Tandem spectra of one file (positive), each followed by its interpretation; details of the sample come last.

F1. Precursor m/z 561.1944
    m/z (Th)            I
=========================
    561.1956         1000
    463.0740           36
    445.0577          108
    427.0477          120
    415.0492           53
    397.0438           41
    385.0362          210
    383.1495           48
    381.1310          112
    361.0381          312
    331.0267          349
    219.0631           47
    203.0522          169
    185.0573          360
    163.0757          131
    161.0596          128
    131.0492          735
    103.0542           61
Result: [M+Na]+ of C26H34O12; a weak lead is COc1cc(C(OC2OC(CO)C(O)C(O)C2O)C(CO)Oc2ccc(C=CCO)cc2OC)ccc1O or something close to it. Observed at 129 s.
Annotated peaks: 103.0542 C8H7+ | 131.0492 C9H7O+ | 161.0596 C10H9O2+ | 163.0757 C10H11O2+ | 185.0573 C10H10NaO2+ | 203.0522 C6H12NaO6+ | 219.0631 C10H12NaO4+ | 331.0267 C10H12NaO11+ | 361.0381 C11H14NaO12+ | 381.1310 C20H22NaO6+ | 383.1495 C22H23O6+ | 561.1956 precursor
Chance of each structure for C26H34O12 [M+Na]+: COc1cc(C(OC2OC(CO)C(O)C(O)C2O)C(CO)Oc2ccc(C=CCO)cc2OC)ccc1O, p=0.24 | COc1ccc(C(OC2OC(CO)C(O)C(O)C2O)C(CO)Oc2ccc(C=CCO)cc2OC)cc1O, p=0.03 | none of these, p=0.73

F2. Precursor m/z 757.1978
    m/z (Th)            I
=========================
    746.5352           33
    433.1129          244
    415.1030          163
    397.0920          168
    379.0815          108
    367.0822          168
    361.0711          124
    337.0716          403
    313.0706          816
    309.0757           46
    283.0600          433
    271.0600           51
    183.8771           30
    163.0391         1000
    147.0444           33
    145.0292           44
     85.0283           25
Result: [M+H]+ of C36H36O18; a weak lead is O=C(C=Cc1ccc(O)c(O)c1)OCC1OC(OC2C(c3c(O)cc4oc(-c5ccc(O)cc5)cc(=O)c4c3O)OC(CO)C(O)C2O)C(O)C(O)C1O or something close to it. Observed at 158 s.
Annotated peaks: 145.0292 C9H5O2+ | 163.0391 C9H7O3+ | 271.0600 C15H11O5+ | 283.0600 C16H11O5+ | 309.0757 C18H13O5+ | 313.0706 C17H13O6+ | 337.0716 C19H13O6+ | 361.0711 C21H13O6+ | 367.0822 C20H15O7+ | 379.0815 C21H15O7+ | 397.0920 C21H17O8+ | 415.1030 C21H19O9+ | 433.1129 C21H21O10+
Chance of each structure for C36H36O18 [M+H]+: O=C(C=Cc1ccc(O)c(O)c1)OCC1OC(OC2C(c3c(O)cc4oc(-c5ccc(O)cc5)cc(=O)c4c3O)OC(CO)C(O)C2O)C(O)C(O)C1O, p=0.23 | Isovitexin 7-O-(6'''-caffeoyl)-glucopyranoside, O=C(C=Cc1ccc(O)c(O)c1)OCC1OC(Oc2cc3oc(-c4ccc(O)cc4)cc(=O)c3c(O)c2C2OC(CO)C(O)C(O)C2O)C(O)C(O)C1O, p=0.08 | none of these, p=0.69

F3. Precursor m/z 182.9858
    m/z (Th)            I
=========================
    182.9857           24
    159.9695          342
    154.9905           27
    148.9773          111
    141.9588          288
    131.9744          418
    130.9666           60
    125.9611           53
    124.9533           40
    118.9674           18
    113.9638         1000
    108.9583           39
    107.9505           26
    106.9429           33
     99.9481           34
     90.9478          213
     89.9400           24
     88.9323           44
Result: Reads as iron adduct ion (FeC5H7N2O2+). Observed at 259 s.

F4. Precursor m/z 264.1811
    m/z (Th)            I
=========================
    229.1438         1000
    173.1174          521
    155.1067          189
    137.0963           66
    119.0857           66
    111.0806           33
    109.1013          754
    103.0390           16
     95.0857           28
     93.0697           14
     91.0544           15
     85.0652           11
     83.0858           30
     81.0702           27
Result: Tentatively the lipid MG 9:1;O (C12H22O5, [M+NH4]+). Observed at 167 s.
Annotated peaks: 109.1013 C8H13+ | 119.0857 C9H11+ | 137.0963 C9H13O+ | 155.1067 C9H15O2+ | 173.1174 C9H17O3+ | 229.1438 C12H21O4+

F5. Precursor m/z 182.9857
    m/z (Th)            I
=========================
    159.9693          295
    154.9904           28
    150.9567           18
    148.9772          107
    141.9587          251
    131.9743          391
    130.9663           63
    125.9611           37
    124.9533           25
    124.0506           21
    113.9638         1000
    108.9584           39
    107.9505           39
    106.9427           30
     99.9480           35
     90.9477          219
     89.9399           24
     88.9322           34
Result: Likely inorganic or metal-containing ion. Observed at 271 s.

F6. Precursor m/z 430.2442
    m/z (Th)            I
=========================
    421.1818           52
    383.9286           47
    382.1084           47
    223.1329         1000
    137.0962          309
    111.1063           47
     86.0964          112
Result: Ion formula probably C21H36NO8+. This ion alone may not settle the call. Observed at 138 s.
Annotated peaks: 86.0964 C5H12N+ | 137.0962 C9H13O+ | 223.1329 C13H19O3+

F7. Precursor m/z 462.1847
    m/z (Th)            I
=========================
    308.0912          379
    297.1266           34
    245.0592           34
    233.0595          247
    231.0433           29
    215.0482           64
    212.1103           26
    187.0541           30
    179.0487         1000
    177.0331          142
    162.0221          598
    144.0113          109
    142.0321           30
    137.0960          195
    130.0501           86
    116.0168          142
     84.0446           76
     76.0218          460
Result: Ranked ion formulas (unconfirmed): C26H28N3O3S+ 0.54. If right, neutral C26H27N3O3S, [M+H]+. If C26H28N3O3S+: fragment formulas: 233.0595 C16H9O2+, 215.0482 C8H11N2O3S+, 162.0221 C5H8NO3S+, 144.0113 C5H6NO2S+, 137.0960 C9H13O+, 130.0501 C5H8NO3+, 116.0168 C4H6NOS+, 84.0446 C4H6NO+, 76.0218 C2H6NS+. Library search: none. Observed at 128 s.

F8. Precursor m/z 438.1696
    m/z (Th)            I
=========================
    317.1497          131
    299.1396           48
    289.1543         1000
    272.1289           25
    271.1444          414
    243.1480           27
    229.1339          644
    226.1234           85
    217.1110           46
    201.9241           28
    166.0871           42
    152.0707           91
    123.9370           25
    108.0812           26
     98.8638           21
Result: Ranked ion formulas (unconfirmed): C20H28N3O6S+ 0.79. If right, neutral C20H27N3O6S, [M+H]+. If C20H28N3O6S+: peaks explained: 317.1497 C17H21N2O4+, 299.1396 C17H19N2O3+, 289.1543 C16H21N2O3+, 271.1444 C16H19N2O2+, 229.1339 C14H17N2O+, 226.1234 C15H16NO+, 166.0871 C9H12NO2+, 152.0707 C8H10NO2+. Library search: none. Observed at 138 s.

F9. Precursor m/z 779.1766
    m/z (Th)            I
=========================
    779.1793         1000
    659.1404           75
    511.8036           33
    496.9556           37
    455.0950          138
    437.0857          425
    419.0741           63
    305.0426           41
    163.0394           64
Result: [M+Na]+ of C36H36O18; a weak lead is Isovitexin 7-O-(6'''-caffeoyl)-glucopyranoside, O=C(C=Cc1ccc(O)c(O)c1)OCC1OC(Oc2cc3oc(-c4ccc(O)cc4)cc(=O)c3c(O)c2C2OC(CO)C(O)C(O)C2O)C(O)C(O)C1O or something close to it. Observed at 153 s.
Annotated peaks: 163.0394 C9H7O3+ | 305.0426 C16H10NaO5+ | 419.0741 C21H16NaO8+ | 455.0950 C21H20NaO10+ | 779.1793 precursor
Chance of each structure for C36H36O18 [M+Na]+: Isovitexin 7-O-(6'''-caffeoyl)-glucopyranoside, O=C(C=Cc1ccc(O)c(O)c1)OCC1OC(Oc2cc3oc(-c4ccc(O)cc4)cc(=O)c3c(O)c2C2OC(CO)C(O)C(O)C2O)C(O)C(O)C1O, p=0.13 | O=C(C=Cc1ccc(O)c(O)c1)OCC1OC(OC2C(c3c(O)cc4oc(-c5ccc(O)cc5)cc(=O)c4c3O)OC(CO)C(O)C2O)C(O)C(O)C1O, p=0.06 | none of these, p=0.81

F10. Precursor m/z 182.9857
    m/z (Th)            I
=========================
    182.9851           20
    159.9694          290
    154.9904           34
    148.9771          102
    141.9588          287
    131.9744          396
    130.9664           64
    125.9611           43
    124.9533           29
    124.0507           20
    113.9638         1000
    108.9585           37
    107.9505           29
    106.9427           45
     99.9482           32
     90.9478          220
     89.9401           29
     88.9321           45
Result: Likely inorganic or metal-containing ion. Observed at 276 s.

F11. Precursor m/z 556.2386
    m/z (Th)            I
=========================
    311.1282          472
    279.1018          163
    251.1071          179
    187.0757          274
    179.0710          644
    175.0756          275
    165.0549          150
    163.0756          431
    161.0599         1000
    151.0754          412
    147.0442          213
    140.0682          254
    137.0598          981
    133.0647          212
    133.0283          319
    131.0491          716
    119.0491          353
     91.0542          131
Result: [M+NH4]+ of C26H34O12; a weak lead is COc1cc(C(OC2OC(CO)C(O)C(O)C2O)C(CO)Oc2ccc(C=CCO)cc2OC)ccc1O or something close to it. Observed at 129 s.
Annotated peaks: 91.0542 C7H7+ | 119.0491 C8H7O+ | 131.0491 C9H7O+ | 133.0283 C8H5O2+ | 133.0647 C9H9O+ | 137.0598 C8H9O2+ | 147.0442 C9H7O2+ | 151.0754 C9H11O2+ | 161.0599 C10H9O2+ | 163.0756 C10H11O2+ | 165.0549 C9H9O3+ | 175.0756 C11H11O2+ | 179.0710 C10H11O3+ | 187.0757 C12H11O2+ | 251.1071 C17H15O2+ | 279.1018 C18H15O3+
Chance of each structure for C26H34O12 [M+NH4]+: Citrusin A, COc1cc(C=CCO)ccc1OC(CO)C(O)c1ccc(OC2OC(CO)C(O)C(O)C2O)c(OC)c1, p=0.30 | COc1ccc(C(OC2OC(CO)C(O)C(O)C2O)C(CO)Oc2ccc(C=CCO)cc2OC)cc1O, p=0.13 | COc1cc(C(OC2OC(CO)C(O)C(O)C2O)C(CO)Oc2ccc(C=CCO)cc2OC)ccc1O, p=0.11 | COc1cc(C(O)C(CO)Oc2ccc(C=CCOC3OC(CO)C(O)C(O)C3O)cc2OC)ccc1O, p=0.07 | COc1cc(C(O)C(COC2OC(CO)C(O)C(O)C2O)Oc2ccc(C=CCO)cc2OC)ccc1O, p=0.07 | none of these, p=0.32

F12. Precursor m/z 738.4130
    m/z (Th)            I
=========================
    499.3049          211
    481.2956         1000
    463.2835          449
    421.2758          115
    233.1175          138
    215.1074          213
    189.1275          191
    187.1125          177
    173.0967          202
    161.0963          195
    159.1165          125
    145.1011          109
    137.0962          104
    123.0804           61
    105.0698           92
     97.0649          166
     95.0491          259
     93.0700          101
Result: Fragments with one fitting formula: 159.1165 C12H15+, 145.1011 C11H13+, 137.0962 C9H13O+, 123.0804 C8H11O+, 105.0698 C8H9+, 97.0649 C6H9O+, 95.0491 C6H7O+, 93.0700 C7H9+. No formula scored well. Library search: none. Observed at 223 s.

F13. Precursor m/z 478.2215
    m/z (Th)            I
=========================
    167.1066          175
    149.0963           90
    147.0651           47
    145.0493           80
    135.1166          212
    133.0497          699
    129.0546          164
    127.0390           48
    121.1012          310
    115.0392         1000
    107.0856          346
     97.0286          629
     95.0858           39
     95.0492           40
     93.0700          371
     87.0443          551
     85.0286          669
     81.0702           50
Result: Fragments with one fitting formula: 149.0963 C10H13O+, 135.1166 C10H15+, 129.0546 C6H9O3+, 121.1012 C9H13+, 115.0392 C5H7O3+, 107.0856 C8H11+, 97.0286 C5H5O2+, 93.0700 C7H9+, 87.0443 C4H7O2+, 85.0286 C4H5O2+, 81.0702 C6H9+. Ranked ion formulas (unconfirmed): C21H37NO9P+ 0.21; C28H32NO6+ 0.08. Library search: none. Observed at 188 s.

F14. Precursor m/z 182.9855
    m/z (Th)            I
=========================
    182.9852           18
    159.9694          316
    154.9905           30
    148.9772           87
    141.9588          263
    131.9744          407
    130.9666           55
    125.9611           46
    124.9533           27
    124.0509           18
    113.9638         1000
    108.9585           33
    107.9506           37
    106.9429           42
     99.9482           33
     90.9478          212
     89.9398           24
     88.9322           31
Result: Likely inorganic or metal-containing ion. Observed at 281 s.

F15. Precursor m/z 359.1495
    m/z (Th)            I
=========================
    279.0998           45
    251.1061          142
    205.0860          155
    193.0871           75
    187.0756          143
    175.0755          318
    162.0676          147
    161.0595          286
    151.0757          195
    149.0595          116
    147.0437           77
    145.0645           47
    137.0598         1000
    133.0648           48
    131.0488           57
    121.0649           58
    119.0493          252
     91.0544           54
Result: Tentatively COc1cc(C(O)C(CO)Oc2ccc(C=CCO)cc2OC)ccc1O (C20H24O7, [M+H-H2O]+). Observed at 149 s.
Annotated peaks: 91.0544 C7H7+ | 119.0493 C8H7O+ | 121.0649 C8H9O+ | 131.0488 C9H7O+ | 133.0648 C9H9O+ | 137.0598 C8H9O2+ | 145.0645 C10H9O+ | 147.0437 C9H7O2+ | 149.0595 C9H9O2+ | 151.0757 C9H11O2+ | 161.0595 C10H9O2+ | 162.0676 C10H10O2+• | 175.0755 C11H11O2+ | 187.0756 C12H11O2+ | 205.0860 C12H13O3+ | 251.1061 C17H15O2+
Chance of each structure for C20H24O7 [M+H-H2O]+: COc1cc(C(O)C(CO)Oc2ccc(C=CCO)cc2OC)ccc1O, p=0.59 | none of these, p=0.41

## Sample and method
Species: Cucumis melo
MS platform: Q Exactive
This injection: treatment: Bacillus FZB42; material: stem 2
Data set: bacterized plants
